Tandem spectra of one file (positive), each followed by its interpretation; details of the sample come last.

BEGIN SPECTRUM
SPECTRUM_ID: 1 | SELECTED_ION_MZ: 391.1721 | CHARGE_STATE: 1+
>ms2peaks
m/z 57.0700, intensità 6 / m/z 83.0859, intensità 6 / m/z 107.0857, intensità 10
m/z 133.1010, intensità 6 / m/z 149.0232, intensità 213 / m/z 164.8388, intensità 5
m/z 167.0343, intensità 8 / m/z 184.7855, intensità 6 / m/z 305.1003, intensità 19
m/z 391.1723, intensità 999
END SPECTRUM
Tentative composition C19H28NaO7+. Elutes at 12.8 min.
Peak formulas, by exact mass: 107.0857 C8H11+; 149.0232 C8H5O3+; 391.1723 precursor

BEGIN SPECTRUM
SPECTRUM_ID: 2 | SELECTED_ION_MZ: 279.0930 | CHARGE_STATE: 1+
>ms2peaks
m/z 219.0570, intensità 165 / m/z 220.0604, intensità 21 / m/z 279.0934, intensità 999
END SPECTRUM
Tentative composition C18H16OP+. This scan alone may not settle the call. Elutes at 13.4 min.

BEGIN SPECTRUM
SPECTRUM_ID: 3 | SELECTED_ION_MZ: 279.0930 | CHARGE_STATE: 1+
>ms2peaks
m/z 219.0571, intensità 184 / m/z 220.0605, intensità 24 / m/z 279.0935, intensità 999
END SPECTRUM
Tentative composition C18H16OP+. This scan alone may not settle the call. Elutes at 13.4 min.

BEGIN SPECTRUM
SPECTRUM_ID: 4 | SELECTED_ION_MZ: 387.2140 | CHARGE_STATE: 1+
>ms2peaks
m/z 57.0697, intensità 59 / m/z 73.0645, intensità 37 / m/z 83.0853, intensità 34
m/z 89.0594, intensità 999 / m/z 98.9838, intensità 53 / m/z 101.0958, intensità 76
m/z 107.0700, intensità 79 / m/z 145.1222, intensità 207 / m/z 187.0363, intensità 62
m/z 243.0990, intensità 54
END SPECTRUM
[M+H]+ of C16H35O8P; best candidate, uncertain: bis[2-(2-butoxyethoxy)ethyl] hydrogen phosphate, CCCCOCCOCCOP(=O)(O)OCCOCCOCCCC. Elutes at 13.7 min.
Peak formulas, by exact mass: 57.0697 C4H9+; 89.0594 C4H9O2+; 98.9838 H4O4P+; 101.0958 C6H13O+; 107.0700 C4H11O3+; 145.1222 C8H17O2+; 187.0363 C4H12O6P+; 243.0990 C8H20O6P+ (C8H16O2 lost)
Possible structures for C16H35O8P [M+H]+ (probability): bis[2-(2-butoxyethoxy)ethyl] hydrogen phosphate, CCCCOCCOCCOP(=O)(O)OCCOCCOCCCC (69%); something else (31%)

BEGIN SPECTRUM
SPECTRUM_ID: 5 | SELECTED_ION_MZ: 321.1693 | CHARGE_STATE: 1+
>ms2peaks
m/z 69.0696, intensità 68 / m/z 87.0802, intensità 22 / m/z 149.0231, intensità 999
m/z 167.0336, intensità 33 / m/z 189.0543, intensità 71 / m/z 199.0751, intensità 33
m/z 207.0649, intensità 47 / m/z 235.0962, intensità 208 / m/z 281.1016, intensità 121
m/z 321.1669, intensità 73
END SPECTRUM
Tentative composition C18H25O5+. Elutes at 12.8 min.
Peak formulas, by exact mass: 69.0696 C5H9+; 149.0231 C8H5O3+ (C10H20O2 lost); 189.0543 C11H9O3+ (C7H16O2 lost); 207.0649 C11H11O4+ (C7H14O lost); 235.0962 C13H15O4+ (C5H10O lost); 321.1669 precursor
Possible structures (probability): bis(3-hydroxy-2,2-dimethylpropyl) benzene-1,2-dicarboxylate, CC(C)(CO)COC(=O)c1ccccc1C(=O)OCC(C)(C)CO as [M+H-H2O]+ (6%); O=C1OCCCCCOCCCCCOC(=O)c2ccccc21 as [M+H]+ (in silico) (4%); something else (90%)

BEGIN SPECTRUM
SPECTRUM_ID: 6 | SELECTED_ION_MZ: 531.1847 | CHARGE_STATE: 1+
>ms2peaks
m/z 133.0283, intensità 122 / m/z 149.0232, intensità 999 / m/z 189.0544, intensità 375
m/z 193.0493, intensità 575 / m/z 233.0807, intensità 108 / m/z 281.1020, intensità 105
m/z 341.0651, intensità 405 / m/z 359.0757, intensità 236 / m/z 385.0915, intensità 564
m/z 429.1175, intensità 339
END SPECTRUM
Tentative composition C27H31O11+. Elutes at 12.8 min.
Peak formulas, by exact mass: 133.0283 C8H5O2+; 149.0232 C8H5O3+; 189.0544 C11H9O3+; 193.0493 C10H9O4+; 233.0807 C13H13O4+; 281.1020 C14H17O6+; 341.0651 C18H13O7+ (C9H18O4 lost); 359.0757 C18H15O8+ (C9H16O3 lost); 385.0915 C20H17O8+ (C7H14O3 lost); 429.1175 C22H21O9+ (C5H10O2 lost)

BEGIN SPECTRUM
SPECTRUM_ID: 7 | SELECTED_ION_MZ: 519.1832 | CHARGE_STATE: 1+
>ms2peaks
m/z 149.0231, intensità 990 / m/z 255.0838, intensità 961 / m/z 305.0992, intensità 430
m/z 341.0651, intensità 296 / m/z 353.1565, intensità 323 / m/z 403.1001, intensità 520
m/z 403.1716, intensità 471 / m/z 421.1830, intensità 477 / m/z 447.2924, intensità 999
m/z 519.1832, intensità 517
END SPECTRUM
Ion C24H32NaO11+, likely [M+Na]+ of C24H32O11; structure open. This scan alone may not settle the call. Elutes at 13.7 min.
Peak formulas, by exact mass: 149.0231 C8H5O3+; 255.0838 C10H16NaO6+; 305.0992 C14H18NaO6+; 353.1565 C16H26NaO7+ (C8H6O4 lost); 403.1001 C18H20NaO9+ (C6H12O2 lost); 403.1716 C20H28NaO7+ (C4H4O4 lost); 421.1830 C20H30NaO8+ (C4H2O3 lost); 519.1832 precursor

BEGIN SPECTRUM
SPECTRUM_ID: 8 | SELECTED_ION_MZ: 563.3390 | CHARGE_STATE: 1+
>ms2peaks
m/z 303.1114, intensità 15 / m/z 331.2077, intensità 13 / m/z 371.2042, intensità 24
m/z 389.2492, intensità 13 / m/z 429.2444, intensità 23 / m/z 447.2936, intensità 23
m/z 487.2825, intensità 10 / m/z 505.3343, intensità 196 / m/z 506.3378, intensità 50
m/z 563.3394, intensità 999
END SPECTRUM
Ion C26H52NaO11+, likely [M+Na]+ of C26H52O11; structure open. Elutes at 13.5 min.
Peak formulas, by exact mass: 331.2077 C15H32NaO6+; 371.2042 C17H32NaO7+ (C9H20O4 lost); 389.2492 C18H38NaO7+ (C8H14O4 lost); 429.2444 C20H38NaO8+ (C6H14O3 lost); 447.2936 C23H43O8+ (C3H9NaO3 lost); 505.3343 C24H50NaO9+ (C2H2O2 lost); 563.3394 precursor
Possible structures for C26H52O11 [M+Na]+ (probability): CC(O)COC(C)COC(C)COC(C)COC(C)COC(C)COC(C)COC(C)COCC(=O)O (in silico) (9%); CC(CO)OCC(C)OCC(C)OCC(C)OCC(C)OCC(C)OCC(C)OCC(C)OCC(=O)O (in silico) (6%); something else (85%)

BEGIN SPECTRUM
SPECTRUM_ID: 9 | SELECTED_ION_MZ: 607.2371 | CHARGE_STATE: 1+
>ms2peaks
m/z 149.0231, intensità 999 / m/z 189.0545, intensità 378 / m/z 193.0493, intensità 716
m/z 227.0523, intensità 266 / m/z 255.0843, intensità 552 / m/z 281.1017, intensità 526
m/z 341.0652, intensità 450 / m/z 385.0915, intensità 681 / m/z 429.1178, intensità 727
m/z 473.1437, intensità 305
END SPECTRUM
Ion C28H40NaO13+, likely [M+Na]+ of C28H40O13; structure open. This scan alone may not settle the call. Elutes at 13.7 min.
Peak formulas, by exact mass: 149.0231 C8H5O3+; 189.0545 C11H9O3+; 193.0493 C10H9O4+; 227.0523 C8H12NaO6+; 255.0843 C10H16NaO6+; 281.1017 C14H17O6+

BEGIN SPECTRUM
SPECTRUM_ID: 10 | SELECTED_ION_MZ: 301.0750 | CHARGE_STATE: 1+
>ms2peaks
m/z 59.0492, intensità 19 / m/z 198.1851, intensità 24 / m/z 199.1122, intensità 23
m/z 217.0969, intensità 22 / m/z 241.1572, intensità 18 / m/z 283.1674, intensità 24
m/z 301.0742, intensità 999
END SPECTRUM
Tentative composition C18H15NaOP+. This ion alone may not settle the call. Elutes at 13.5 min.

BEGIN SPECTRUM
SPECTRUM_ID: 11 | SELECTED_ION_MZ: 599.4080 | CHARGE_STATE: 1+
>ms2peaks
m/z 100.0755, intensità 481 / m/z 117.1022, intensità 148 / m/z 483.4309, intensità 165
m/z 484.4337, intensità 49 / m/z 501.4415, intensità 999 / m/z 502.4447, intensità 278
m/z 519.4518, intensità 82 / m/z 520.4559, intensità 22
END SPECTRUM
Ion C32H59N2O6S+, likely [M+H]+ of C32H58N2O6S; structure open. Elutes at 12.9 min.
Peak formulas, by exact mass: 100.0755 C5H10NO+; 117.1022 C5H13N2O+; 501.4415 C32H57N2O2+ (H2O4S lost); 519.4518 C32H59N2O3+ (SO3 lost)
Possible structures for C32H58N2O6S [M+H]+ (probability): CC(=O)NCCCNC1CCC2(C)C(C1)CC(O)C1C2CCC2(C)C(C(C)CCC(OS(=O)(=O)O)C(C)C)CCC12 (in silico) (14%); something else (86%)

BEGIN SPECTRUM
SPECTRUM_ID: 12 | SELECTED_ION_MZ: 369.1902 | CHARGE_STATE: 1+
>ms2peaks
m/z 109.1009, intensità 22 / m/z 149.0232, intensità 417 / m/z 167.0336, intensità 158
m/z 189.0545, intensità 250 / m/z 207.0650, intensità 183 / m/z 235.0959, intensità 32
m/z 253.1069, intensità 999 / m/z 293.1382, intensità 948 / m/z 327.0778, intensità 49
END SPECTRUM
Ion C19H29O7+, likely [M+H]+ of C19H28O7; structure open. Elutes at 12.7 min.
Peak formulas, by exact mass: 149.0232 C8H5O3+; 167.0336 C8H7O4+; 189.0545 C11H9O3+ (C8H20O4 lost); 207.0650 C11H11O4+ (C8H18O3 lost); 253.1069 C13H17O5+ (C6H12O2 lost); 293.1382 C16H21O5+ (C3H8O2 lost)

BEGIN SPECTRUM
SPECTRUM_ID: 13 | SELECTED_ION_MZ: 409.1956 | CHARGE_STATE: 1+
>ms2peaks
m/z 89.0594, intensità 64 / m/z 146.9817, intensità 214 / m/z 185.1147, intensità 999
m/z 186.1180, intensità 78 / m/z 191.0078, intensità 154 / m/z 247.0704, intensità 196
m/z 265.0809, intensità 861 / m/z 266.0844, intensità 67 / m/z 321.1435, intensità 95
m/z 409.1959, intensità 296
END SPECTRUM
[M+Na]+ of C16H35O8P; best candidate, uncertain: bis[2-(2-butoxyethoxy)ethyl] hydrogen phosphate, CCCCOCCOCCOP(=O)(O)OCCOCCOCCCC. Likely class: Organic phosphoric acids and derivatives. Elutes at 13.6 min.
Peak formulas, by exact mass: 89.0594 C4H9O2+; 146.9817 C2H5NaO4P+; 185.1147 C8H18NaO3+; 191.0078 C4H9NaO5P+; 247.0704 C8H17NaO5P+ (C8H18O3 lost); 265.0809 C8H19NaO6P+ (C8H16O2 lost); 321.1435 C12H27NaO6P+ (C4H8O2 lost); 409.1959 precursor
Possible structures for C16H35O8P [M+Na]+ (probability): bis[2-(2-butoxyethoxy)ethyl] hydrogen phosphate, CCCCOCCOCCOP(=O)(O)OCCOCCOCCCC (69%); something else (31%)

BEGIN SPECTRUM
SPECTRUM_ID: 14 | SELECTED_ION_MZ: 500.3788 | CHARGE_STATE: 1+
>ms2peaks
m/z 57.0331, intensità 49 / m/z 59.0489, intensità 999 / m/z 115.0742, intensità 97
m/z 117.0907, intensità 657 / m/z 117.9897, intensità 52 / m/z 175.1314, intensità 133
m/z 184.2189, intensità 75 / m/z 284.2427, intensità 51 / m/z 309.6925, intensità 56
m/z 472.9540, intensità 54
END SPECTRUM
[M+NH4]+ of C24H50O9, probably PPG (8), CC(O)COC(C)COC(C)COC(C)COC(C)COC(C)COC(C)COC(C)CO. This scan alone may not settle the call. Elutes at 12.7 min.
Peak formulas, by exact mass: 57.0331 C3H5O+; 59.0489 C3H7O+; 115.0742 C6H11O2+; 117.0907 C6H13O2+
Possible structures for C24H50O9 [M+NH4]+ (probability): PPG (8), CC(O)COC(C)COC(C)COC(C)COC(C)COC(C)COC(C)COC(C)CO (84%); something else (16%)

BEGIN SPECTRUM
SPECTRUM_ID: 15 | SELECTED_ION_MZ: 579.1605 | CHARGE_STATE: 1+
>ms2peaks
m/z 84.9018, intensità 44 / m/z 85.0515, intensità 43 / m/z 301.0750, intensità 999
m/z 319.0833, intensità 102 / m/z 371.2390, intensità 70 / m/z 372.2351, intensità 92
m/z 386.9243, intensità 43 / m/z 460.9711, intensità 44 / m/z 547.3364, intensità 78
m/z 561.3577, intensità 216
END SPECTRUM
Tentative composition C36H30NaO2P2+. This ion alone may not settle the call. Elutes at 13.5 min.

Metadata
Source given for the study: environmental samples
Instrument: Q Exactive
Study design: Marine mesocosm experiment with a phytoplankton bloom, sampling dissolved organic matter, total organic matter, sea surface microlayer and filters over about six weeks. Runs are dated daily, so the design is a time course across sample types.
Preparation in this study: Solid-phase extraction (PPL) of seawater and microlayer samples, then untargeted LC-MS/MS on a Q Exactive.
Sample metadata: extract: solid-phase extraction (PPL); material: filter; setting: seaspray mesocosm
Study: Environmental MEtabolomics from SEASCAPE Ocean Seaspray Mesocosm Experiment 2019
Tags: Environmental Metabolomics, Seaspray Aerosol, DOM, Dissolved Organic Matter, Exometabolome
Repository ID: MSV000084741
